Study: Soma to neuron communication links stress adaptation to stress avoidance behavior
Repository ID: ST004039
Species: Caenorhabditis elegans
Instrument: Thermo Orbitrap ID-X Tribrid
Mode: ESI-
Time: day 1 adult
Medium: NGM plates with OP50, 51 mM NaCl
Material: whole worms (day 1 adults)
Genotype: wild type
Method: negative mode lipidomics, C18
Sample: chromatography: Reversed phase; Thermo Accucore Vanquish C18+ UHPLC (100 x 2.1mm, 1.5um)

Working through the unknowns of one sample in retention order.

MsmsSpectrum(id="S1", ce=30, charge_state="1-", retention_time_s=384, precursor=784.5116, moz=[225.1864, 261.2196, 275.2034, 277.2175, 295.2638, 301.2179], height=[49, 22, 48, 100, 24, 72], label=["C14H25O2-", "", "", "C18H29O2-", "C19H35O2-", "C20H29O2-"])
-> A weak lead: PE 36:4, C41H74NO8P, [M+HCOO]-. Confidence 0.69.

MsmsSpectrum(id="S2", ce=30, charge_state="1-", retention_time_s=384, precursor=729.4493, moz=[110.9851, 167.0114, 203.1805, 255.2332, 257.2273, 277.2171, 278.2207, 293.2123, 294.2155, 301.2172, 302.2206, 303.2328, 445.2360, 729.4545], height=[12, 9, 4, 3, 21, 100, 7, 7, 5, 97, 9, 3, 9, 6], label=["CH4O4P-", "C4H8O5P-", "C15H23-", "", "C19H29-", "C18H29O2-", "", "C18H29O3-", "", "C20H29O2-", "", "", "C22H38O7P-", "C42H66O8P- (precursor)"])
-> Ion C42H66O8P-, likely [M-H]- of C42H67O8P; structure open. Class: Glycerophospholipids. Confidence 0.97.
Ranked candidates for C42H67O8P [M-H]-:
- 0.30 CCC=CCC=CCC=CCC=CCC=CCCCC(=O)OC(COC(=O)CCCCCCCC=CCC=CCC=CCC)COP(=O)(O)OC
- 0.06 CCC=CCC=CCC=CCC=CCC=CCCCC(=O)OCC(COP(=O)(O)OC)OC(=O)CCCCCCCC=CCC=CCC=CCC (in silico)
- 0.64 something else

MsmsSpectrum(id="S3", ce=30, charge_state="1-", retention_time_s=384, precursor=373.1864, moz=[59.0139, 87.0090, 98.3899, 99.1791, 123.3342, 209.8547], height=[100, 37, 15, 16, 14, 16], label=["C2H3O2-", "C3H3O3-", "", "", "", ""])
-> Ion formula C18H29O8-; adduct and structure open. Confidence 0.90.

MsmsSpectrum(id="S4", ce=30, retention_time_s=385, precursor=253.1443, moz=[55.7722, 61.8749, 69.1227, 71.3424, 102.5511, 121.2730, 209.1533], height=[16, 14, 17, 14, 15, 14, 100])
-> Ion formula C14H21O4-; adduct and structure open. A better scan would help confirm this. The spectrum may be mixed.

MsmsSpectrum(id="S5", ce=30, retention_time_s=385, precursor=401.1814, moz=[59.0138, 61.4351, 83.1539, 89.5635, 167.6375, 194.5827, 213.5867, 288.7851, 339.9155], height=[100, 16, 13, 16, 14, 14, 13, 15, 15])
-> Ion formula C19H29O9-; adduct and structure open. A better scan would help confirm this. Much of the strong signal is not assigned to this ion. The spectrum may be mixed.

MsmsSpectrum(id="S6", ce=30, retention_time_s=385, precursor=313.2382, moz=[59.0138, 65.8860, 87.0085, 91.0220, 313.2372], height=[100, 17, 27, 35, 90], label=["C2H3O2-", "", "C3H3O3-", "", "C18H33O4- (precursor)"])
-> Best ion formula, uncertain: C18H33O4-. Confidence 0.57. The spectrum may be mixed.

MsmsSpectrum(id="S7", ce=30, charge_state="1-", retention_time_s=385, precursor=435.2232, moz=[52.7746, 59.0138, 83.3263, 138.9337, 255.2325], height=[32, 100, 33, 34, 37], label=["", "C2H3O2-", "", "", "C16H31O2-"])
-> Ion formula C20H35O10-; adduct and structure open. A better scan would help confirm this. Confidence 0.96.

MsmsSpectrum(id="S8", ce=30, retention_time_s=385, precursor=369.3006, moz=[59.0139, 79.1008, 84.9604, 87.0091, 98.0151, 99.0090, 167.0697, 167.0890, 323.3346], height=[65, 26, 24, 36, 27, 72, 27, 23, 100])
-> Best ion formula, uncertain: C22H41O4-. A better scan would help confirm this. The spectrum may be mixed.
